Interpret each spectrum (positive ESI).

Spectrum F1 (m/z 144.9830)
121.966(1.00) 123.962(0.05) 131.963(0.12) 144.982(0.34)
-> Reads as chromium adduct ion (CrC2H7NO3+). A better scan would help confirm this. Estimated probability 0.83. RT 576 s.

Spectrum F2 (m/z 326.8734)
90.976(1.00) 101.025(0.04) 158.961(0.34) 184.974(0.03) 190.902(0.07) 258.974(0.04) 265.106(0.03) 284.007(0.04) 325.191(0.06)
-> Reads as salt cluster ion (C2H6O6Cl2Na4K+). Estimated probability 0.97. RT 552 s.

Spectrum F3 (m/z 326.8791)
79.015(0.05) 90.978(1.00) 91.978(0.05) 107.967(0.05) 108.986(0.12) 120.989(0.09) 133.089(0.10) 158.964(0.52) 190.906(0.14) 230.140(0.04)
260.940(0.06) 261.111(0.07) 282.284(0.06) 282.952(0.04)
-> Reads as inorganic or metal-containing ion. A better scan would help confirm this. Estimated probability 0.73. RT 556 s.

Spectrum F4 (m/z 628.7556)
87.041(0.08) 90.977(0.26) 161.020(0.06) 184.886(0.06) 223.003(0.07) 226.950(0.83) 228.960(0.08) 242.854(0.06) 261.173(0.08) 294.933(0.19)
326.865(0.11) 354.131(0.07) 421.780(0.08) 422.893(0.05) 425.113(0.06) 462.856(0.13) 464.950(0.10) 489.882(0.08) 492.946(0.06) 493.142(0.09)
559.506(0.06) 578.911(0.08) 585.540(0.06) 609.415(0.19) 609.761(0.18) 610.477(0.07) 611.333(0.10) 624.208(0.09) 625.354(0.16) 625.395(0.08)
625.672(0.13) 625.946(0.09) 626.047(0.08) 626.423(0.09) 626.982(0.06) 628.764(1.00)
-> Reads as inorganic or metal-containing ion. Estimated probability 0.65. RT 564 s.

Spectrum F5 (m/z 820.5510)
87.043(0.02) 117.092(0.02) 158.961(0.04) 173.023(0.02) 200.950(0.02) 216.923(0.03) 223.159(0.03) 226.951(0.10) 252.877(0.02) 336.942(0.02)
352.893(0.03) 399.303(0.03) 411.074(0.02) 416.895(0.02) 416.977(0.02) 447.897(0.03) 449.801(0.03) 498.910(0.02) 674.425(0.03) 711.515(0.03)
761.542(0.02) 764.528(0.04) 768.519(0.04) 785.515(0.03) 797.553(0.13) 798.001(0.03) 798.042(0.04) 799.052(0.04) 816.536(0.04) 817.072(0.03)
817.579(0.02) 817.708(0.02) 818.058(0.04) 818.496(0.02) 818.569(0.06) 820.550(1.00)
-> Losses from the precursor: H2O + NH3 to 785.515. Low-mass fragments fit 87.043 C4H7O2+. RT 575 s.

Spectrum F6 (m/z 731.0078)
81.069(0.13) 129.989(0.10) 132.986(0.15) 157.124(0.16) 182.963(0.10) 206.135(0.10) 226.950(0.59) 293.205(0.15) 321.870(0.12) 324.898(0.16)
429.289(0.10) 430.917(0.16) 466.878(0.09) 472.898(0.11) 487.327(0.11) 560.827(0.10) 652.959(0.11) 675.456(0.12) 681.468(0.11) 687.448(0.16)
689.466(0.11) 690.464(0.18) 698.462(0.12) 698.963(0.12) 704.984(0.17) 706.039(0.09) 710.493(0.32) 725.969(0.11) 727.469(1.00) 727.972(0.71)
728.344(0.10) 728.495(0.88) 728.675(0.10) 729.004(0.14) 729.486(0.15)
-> Losses from the precursor: C6H6 to 652.959. Low-mass fragments fit 81.069 C6H9+. RT 548 s.

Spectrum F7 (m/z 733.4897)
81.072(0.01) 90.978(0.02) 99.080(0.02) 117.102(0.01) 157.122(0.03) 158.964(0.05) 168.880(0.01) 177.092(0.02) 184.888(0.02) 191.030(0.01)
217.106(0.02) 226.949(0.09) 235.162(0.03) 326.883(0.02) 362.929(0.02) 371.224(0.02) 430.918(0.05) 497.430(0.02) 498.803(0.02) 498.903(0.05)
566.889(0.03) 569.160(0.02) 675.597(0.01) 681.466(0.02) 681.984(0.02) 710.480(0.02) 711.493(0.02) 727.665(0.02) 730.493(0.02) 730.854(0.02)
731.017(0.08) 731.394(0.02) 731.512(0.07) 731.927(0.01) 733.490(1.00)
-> Low-mass fragments fit 157.122 C9H17O2+, 117.102 C5H13N2O+. RT 546 s.

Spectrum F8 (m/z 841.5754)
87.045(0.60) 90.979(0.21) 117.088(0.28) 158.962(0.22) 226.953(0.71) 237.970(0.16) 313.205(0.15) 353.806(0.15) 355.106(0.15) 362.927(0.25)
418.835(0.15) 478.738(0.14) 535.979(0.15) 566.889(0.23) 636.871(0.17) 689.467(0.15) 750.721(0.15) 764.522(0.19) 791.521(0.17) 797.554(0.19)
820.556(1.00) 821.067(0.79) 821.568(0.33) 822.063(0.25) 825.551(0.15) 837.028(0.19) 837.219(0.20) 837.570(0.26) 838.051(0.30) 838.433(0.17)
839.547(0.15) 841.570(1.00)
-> Losses from the precursor: HF to 821.568. Low-mass fragments fit 87.045 C4H7O2+. RT 548 s.

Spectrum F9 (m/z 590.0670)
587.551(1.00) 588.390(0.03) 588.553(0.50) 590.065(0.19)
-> Reads as inorganic or metal-containing ion. A better scan would help confirm this. Estimated probability 0.78. RT 543 s.

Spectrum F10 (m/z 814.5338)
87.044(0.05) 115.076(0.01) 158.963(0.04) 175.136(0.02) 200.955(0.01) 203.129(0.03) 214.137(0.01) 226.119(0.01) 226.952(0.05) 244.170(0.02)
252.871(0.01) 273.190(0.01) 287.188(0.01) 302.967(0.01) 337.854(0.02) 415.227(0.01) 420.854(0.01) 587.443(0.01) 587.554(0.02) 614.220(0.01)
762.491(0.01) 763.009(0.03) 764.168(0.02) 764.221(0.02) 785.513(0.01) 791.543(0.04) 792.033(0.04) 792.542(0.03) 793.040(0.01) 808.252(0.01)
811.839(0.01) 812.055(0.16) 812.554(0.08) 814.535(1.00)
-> Low-mass fragments fit 115.076 C6H11O2+, 87.044 C4H7O2+. RT 539 s.

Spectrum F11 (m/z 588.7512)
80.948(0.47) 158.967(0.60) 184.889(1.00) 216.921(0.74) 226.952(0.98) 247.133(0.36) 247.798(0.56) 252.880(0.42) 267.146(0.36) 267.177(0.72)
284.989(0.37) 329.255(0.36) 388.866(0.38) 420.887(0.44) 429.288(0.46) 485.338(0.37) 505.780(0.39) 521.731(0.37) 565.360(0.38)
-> Reads as inorganic or metal-containing ion. Estimated probability 0.65. RT 546 s.

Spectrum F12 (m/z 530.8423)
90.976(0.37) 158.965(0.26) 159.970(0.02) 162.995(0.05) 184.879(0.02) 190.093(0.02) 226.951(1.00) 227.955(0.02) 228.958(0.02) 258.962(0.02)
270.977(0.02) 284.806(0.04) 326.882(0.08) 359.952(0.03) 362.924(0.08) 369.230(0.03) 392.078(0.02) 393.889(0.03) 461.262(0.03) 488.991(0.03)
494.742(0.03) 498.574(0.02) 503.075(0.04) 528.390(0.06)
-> Reads as salt cluster ion (C5H9O12Cl2Na7K+). Estimated probability 0.85. RT 572 s.

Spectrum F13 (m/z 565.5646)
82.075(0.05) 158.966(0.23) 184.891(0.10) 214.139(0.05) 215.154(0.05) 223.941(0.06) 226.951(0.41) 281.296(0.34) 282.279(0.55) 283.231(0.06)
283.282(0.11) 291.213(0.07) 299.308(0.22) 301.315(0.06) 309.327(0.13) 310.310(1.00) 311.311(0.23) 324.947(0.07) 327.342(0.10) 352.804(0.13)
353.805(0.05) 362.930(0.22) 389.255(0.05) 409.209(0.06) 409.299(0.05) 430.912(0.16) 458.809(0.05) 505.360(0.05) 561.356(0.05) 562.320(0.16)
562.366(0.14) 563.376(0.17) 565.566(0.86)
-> Tentative composition C36H73N2O2+. RT 536 s.

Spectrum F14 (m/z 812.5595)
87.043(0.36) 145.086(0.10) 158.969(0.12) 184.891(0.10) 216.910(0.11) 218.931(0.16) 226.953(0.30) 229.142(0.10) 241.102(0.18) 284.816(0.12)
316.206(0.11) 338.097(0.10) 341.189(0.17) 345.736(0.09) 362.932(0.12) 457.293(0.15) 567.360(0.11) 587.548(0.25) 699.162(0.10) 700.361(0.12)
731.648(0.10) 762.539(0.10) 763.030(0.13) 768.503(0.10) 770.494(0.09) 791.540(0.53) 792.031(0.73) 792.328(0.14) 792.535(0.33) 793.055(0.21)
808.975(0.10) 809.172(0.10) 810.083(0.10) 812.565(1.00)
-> Low-mass fragments fit 145.086 C7H13O3+, 87.043 C4H7O2+. RT 540 s.

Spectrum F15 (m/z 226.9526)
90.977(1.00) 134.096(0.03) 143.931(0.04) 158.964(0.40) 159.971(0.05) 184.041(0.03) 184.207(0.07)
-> Reads as salt cluster ion (C3HO4F3Na3+). Estimated probability 0.97. RT 570 s.

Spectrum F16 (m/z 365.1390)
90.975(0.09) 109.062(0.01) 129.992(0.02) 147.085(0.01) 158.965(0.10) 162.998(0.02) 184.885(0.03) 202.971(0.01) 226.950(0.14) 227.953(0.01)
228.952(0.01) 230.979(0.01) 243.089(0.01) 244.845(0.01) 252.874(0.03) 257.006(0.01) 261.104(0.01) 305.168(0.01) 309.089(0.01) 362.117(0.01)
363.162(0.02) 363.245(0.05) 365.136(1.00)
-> Tentative composition C22H21O5+. May be an in-source fragment. RT 557 s.

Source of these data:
Mass spectrometer: maXis
Run details: run type: blank
Project: Danone fermentation study
Keywords: fecal, fermentation, fermented foods
MassIVE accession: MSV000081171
